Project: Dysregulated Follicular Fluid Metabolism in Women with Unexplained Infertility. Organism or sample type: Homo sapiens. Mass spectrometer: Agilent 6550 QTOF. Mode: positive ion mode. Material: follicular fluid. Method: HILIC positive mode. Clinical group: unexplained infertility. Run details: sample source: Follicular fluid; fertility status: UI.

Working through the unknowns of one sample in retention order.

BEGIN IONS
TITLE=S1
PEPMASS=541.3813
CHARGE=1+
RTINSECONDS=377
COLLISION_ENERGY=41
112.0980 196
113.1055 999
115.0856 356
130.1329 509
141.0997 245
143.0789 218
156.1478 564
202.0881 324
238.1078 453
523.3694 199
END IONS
Mass differences fit H2O to 523.3694. Fragments with one fitting formula: 156.1478 C8H18N3+, 130.1329 C6H16N3+, 115.0856 C5H11N2O+.

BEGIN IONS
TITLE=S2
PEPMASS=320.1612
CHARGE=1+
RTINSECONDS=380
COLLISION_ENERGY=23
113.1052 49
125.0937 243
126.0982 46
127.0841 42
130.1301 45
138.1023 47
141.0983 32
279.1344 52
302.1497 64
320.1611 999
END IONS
Mass differences fit H2O to 302.1497. Ranked ion formulas (unconfirmed): C13H26N3O4S+ (score 0.63, explains 57%). The first would be C13H25N3O4S as [M+H]+. Under C13H26N3O4S+: fragments: 302.1497 C13H24N3O3S+, 279.1344 C11H23N2O4S+.

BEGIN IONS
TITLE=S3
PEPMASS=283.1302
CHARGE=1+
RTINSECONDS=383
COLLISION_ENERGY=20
100.0742 712 C5H10NO+
101.0703 530 C4H9N2O+
102.0534 757 C4H8NO2+
121.0304 601 C4H9O2S+
127.0851 758 C6H11N2O+
128.0686 639 C6H10NO2+
229.0975 609 C10H17N2O2S+
247.1089 853 C10H19N2O3S+
266.1044 999
283.1284 604 precursor
END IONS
C10H23N2O5S+; most likely C10H22N2O5S as [M+H]+. No structure assigned.

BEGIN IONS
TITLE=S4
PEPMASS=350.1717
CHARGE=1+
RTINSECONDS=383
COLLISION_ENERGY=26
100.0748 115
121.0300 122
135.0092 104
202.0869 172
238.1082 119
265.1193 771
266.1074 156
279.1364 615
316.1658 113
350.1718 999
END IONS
Reads as iron adduct ion (FeC15H34O5+).

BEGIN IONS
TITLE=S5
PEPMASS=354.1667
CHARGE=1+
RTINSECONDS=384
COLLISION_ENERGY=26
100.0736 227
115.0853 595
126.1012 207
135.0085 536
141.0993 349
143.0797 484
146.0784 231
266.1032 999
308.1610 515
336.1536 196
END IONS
Mass differences fit CH2O2 to 308.1610. Fragments with one fitting formula: 143.0797 C6H11N2O2+, 126.1012 C6H12N3+, 115.0853 C5H11N2O+.

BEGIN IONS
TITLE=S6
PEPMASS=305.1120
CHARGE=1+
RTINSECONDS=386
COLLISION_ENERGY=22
111.0904 93 C6H11N2+
113.1052 94 C6H13N2+
121.0308 128 C4H9O2S+
127.1051 98
143.0794 157 C6H11N2O2+
223.1194 106
238.1063 156
277.1183 107
287.1009 259 C10H20N2NaO4S+
305.1113 999 precursor
END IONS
C10H22N2NaO5S+; most likely C10H22N2O5S as [M+Na]+. No structure assigned. This ion alone may not settle the call.

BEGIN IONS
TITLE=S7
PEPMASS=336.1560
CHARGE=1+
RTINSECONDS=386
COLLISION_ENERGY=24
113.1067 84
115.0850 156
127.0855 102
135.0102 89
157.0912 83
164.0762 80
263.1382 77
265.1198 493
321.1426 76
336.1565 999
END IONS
Fragments with one fitting formula: 127.0855 C6H11N2O+, 115.0850 C5H11N2O+, 113.1067 C6H13N2+. Ranked ion formulas (unconfirmed): C13H26N3O5S+ (score 0.15, explains 64%).

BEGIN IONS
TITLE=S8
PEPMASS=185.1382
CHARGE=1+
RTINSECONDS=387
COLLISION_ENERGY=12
100.0855 37 C4H10N3+
113.1069 43 C6H13N2+
114.1014 500 C5H12N3+
115.0859 201 C5H11N2O+
115.1007 108
124.0490 53
126.0903 61 C7H12NO+
142.0954 212 C6H12N3O+
143.1006 54
185.1376 999 precursor
END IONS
Best ion formula, uncertain: C8H17N4O+.

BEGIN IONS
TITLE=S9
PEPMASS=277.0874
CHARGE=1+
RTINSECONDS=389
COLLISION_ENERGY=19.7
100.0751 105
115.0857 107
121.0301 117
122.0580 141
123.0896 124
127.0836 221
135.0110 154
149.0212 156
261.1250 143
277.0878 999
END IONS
Unknown.

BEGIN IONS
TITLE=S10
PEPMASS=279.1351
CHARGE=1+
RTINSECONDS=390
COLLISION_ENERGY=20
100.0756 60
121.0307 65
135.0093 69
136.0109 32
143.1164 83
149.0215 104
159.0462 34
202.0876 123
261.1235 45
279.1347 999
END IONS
Mass differences fit H2O to 261.1235. Ranked ion formulas (unconfirmed): C11H23N2O4S+ (score 0.73, explains 50%). The first would be C11H22N2O4S as [M+H]+. Under C11H23N2O4S+: fragment formulas: 261.1235 C11H21N2O3S+, 202.0876 C9H16NO2S+, 159.0462 C7H11O2S+, 149.0215 C8H5O3+, 143.1164 C7H15N2O+, 135.0093 C4H7O3S+, 121.0307 C4H9O2S+, 100.0756 C5H10NO+.

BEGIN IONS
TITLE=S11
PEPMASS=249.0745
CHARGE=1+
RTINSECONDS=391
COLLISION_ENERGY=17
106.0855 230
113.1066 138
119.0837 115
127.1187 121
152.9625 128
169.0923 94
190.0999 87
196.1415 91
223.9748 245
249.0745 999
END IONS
Fragments with one fitting formula: 113.1066 C6H13N2+, 106.0855 C4H12NO2+.

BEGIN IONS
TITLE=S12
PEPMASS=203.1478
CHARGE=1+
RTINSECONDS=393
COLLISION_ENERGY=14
103.0203 234
115.0858 433 C5H11N2O+
116.0691 968 C5H10NO2+
126.1134 103
133.0954 142 C5H13N2O2+
158.1270 803 C7H16N3O+
159.0446 226
172.1070 236 C7H14N3O2+
176.0693 91
203.1483 999 precursor
END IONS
C8H19N4O2+; most likely C8H18N4O2 as [M+H]+. No structure assigned.
Ranked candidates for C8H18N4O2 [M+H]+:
- 0.21 Symmetric dimethylarginine, CN=C(NC)NCCCC(N)C(=O)O
- 0.79 none of these

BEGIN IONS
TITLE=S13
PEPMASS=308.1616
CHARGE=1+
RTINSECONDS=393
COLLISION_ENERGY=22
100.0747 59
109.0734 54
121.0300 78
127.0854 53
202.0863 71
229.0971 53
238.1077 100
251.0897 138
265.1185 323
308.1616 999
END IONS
Fragments with one fitting formula: 127.0854 C6H11N2O+, 100.0747 C5H10NO+.

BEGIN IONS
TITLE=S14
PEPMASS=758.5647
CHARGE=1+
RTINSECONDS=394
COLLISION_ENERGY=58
104.1055 49 C5H14NO+
124.9978 243 C2H6O4P+
128.1179 33
166.0628 43 C12H8N+
184.0716 999 C5H15NO4P+
231.1125 47 C11H20O3P+
281.1414 31
END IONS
C42H81NO8P+; most likely C42H80NO8P as [M+H]+. No structure assigned. Likely class: Glycerophospholipids.

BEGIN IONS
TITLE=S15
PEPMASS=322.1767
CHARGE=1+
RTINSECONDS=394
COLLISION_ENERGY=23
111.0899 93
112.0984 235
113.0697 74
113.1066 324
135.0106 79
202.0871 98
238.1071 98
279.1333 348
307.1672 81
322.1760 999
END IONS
Fragments with one fitting formula: 113.1066 C6H13N2+, 113.0697 C5H9N2O+.
